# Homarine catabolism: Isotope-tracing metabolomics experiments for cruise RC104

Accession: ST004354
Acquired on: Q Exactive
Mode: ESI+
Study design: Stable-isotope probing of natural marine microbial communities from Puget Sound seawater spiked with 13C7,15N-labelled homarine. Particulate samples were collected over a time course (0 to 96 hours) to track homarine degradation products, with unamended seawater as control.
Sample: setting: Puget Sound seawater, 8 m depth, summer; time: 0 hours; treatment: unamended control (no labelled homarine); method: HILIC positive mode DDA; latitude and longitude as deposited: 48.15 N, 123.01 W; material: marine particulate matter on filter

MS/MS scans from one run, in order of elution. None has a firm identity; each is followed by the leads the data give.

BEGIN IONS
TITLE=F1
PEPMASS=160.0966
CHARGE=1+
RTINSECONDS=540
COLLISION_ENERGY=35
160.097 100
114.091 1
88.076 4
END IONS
Ion C7H14NO3+, likely [M+H]+ of C7H13NO3; structure open. A better scan would help confirm this.
Peaks: 88.076 C4H10NO+ (loss of C3H4O2); 114.091 C6H12NO+ (loss of CH2O2); 160.097 C7H14NO3+ (precursor)

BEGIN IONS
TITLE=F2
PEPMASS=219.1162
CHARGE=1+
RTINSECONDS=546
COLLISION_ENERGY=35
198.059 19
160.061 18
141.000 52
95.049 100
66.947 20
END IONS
Unassigned.

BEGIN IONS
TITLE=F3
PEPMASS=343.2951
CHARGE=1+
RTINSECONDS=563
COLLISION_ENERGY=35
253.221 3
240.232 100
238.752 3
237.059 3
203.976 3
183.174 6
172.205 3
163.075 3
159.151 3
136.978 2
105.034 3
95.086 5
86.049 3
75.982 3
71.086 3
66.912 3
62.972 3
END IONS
Composition C19H39N2O3+; not identified further. Class: Carboxylic acids and derivatives.
Peaks: 95.086 C7H11+; 183.174 C12H23O+ (loss of C7H16N2O2); 240.232 C15H30NO+ (loss of C4H9NO2)
Ranked candidates: 30% Lauramidopropyl betaine, CCCCCCCCCCCC(=O)NCCC[N+](C)(C)CC(=O)[O-] as [M+H]+; 5% acetyloxy-[3-(dodecanoylamino)propyl]-dimethylazanium, CCCCCCCCCCCC(=O)NCCC[N+](C)(C)OC(C)=O as [M]+; 65% something else

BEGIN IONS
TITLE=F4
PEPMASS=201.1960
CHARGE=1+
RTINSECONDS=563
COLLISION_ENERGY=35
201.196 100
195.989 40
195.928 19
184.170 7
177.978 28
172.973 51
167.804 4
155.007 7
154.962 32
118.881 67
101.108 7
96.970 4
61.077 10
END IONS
By mass alone: 101.108 C5H13N2+. The spectrum may be mixed.

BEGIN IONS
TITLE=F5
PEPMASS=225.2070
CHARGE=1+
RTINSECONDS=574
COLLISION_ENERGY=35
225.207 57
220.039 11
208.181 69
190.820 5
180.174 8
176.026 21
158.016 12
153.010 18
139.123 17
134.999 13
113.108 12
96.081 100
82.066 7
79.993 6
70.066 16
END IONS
Ion C12H25N4+, likely [M+H]+ of C12H24N4; structure open.
Peaks: 70.066 C4H8N+ (loss of C8H17N3); 82.066 C5H8N+ (loss of C7H17N3); 96.081 C6H10N+ (loss of C6H15N3); 113.108 C6H13N2+ (loss of C6H12N2); 139.123 C8H15N2+ (loss of C4H10N2); 208.181 C12H22N3+ (loss of NH3); 225.207 C12H25N4+ (precursor)
Ranked candidates for C12H24N4 [M+H]+: 14% CC1CC2NC(C)NC3NC(C)CC(N1)C23; 10% 5,12-dimethyl-1,4,8,11-tetrazacyclotetradeca-4,11-diene, CC1=NCCNCCC(C)=NCCNCC1; 4% CC1CC2NC(C)CC3NC(C)CC(N1)N32; 72% something else

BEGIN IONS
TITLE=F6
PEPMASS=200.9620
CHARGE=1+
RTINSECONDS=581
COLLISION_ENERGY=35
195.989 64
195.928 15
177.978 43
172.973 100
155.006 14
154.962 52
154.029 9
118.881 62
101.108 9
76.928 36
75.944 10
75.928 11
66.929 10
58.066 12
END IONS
Likely inorganic or metal-containing ion.

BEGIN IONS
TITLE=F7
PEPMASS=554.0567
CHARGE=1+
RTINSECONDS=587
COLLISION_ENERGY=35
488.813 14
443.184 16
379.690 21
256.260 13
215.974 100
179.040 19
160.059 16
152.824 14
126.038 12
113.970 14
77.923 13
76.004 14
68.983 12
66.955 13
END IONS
Likely inorganic or metal-containing ion.

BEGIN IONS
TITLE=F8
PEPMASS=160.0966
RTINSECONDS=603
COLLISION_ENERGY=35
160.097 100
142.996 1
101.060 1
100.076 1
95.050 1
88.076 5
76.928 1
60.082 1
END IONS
Ion C7H14NO3+, likely [M+H]+ of C7H13NO3; structure open.
Peaks: 60.082 C3H10N+ (loss of C4H4O3); 88.076 C4H10NO+ (loss of C3H4O2); 95.050 C6H7O+ (loss of CH7NO2); 100.076 C5H10NO+ (loss of C2H4O2); 101.060 C5H9O2+ (loss of C2H5NO); 160.097 C7H14NO3+ (precursor)

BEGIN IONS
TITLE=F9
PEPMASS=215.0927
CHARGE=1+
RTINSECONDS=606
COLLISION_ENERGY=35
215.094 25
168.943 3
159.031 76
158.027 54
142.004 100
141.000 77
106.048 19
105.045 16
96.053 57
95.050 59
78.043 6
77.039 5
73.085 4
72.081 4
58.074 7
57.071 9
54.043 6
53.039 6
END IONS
Mass differences fit C4H8 to 159.031. By mass alone: 105.045 C6H5N2+, 95.050 C6H7O+, 77.039 C6H5+.

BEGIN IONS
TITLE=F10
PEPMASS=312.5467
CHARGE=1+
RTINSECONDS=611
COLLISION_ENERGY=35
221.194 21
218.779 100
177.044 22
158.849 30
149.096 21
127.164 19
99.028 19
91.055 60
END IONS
By mass alone: 91.055 C7H7+.

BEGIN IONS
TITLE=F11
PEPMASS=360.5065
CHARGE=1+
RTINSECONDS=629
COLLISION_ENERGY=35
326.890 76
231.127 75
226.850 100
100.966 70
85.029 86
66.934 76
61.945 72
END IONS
Likely inorganic or metal-containing ion.

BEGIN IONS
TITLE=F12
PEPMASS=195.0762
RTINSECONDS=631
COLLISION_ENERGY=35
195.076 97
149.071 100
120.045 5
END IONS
Ion C9H11N2O3+, likely [M+H]+ of C9H10N2O3; structure open.
Peaks: 120.045 C7H6NO+ (loss of C2H5NO2); 149.071 C8H9N2O+ (loss of CH2O2); 195.076 C9H11N2O3+ (precursor)

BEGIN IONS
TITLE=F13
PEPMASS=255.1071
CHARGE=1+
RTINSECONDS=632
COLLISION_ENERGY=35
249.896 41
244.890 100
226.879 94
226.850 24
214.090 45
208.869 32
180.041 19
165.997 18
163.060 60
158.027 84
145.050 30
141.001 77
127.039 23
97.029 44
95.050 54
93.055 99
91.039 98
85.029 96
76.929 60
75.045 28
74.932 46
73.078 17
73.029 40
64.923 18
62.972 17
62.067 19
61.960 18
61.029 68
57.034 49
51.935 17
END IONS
Ion C9H19O8+, likely [M+H]+ of C9H18O8; structure open. Some main peaks are unassigned, so the spectrum may be mixed.

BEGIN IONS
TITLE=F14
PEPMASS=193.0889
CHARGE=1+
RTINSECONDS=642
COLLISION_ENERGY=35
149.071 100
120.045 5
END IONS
Composition C8H17O3S+; not identified further. A better scan would help confirm this. Some main peaks are unassigned, so the spectrum may be mixed.

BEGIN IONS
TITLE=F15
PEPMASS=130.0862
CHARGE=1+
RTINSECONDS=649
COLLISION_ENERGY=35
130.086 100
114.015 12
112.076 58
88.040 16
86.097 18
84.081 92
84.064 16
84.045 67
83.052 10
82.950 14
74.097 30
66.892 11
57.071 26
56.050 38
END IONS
Ion C6H12NO2+, likely [M+H]+ of C6H11NO2; structure open. A better scan would help confirm this.
Peaks: 56.050 C3H6N+ (loss of C3H6O2); 57.071 C4H9+ (loss of C2H3NO2); 74.097 C4H12N+ (loss of C2O2); 84.045 C4H6NO+ (loss of C2H6O); 84.081 C5H10N+ (loss of CH2O2); 86.097 C5H12N+ (loss of CO2); 88.040 C3H6NO2+ (loss of C3H6); 112.076 C6H10NO+ (loss of H2O); 130.086 C6H12NO2+ (precursor)
Ranked candidates for C6H11NO2 [M+H]+: 29% N-(2-methylpropyl)-2-oxoacetamide, CC(C)CNC(=O)C=O; 71% something else

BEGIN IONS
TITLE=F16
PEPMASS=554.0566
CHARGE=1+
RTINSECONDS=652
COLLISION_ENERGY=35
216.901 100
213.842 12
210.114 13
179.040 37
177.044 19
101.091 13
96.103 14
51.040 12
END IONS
Not annotated.
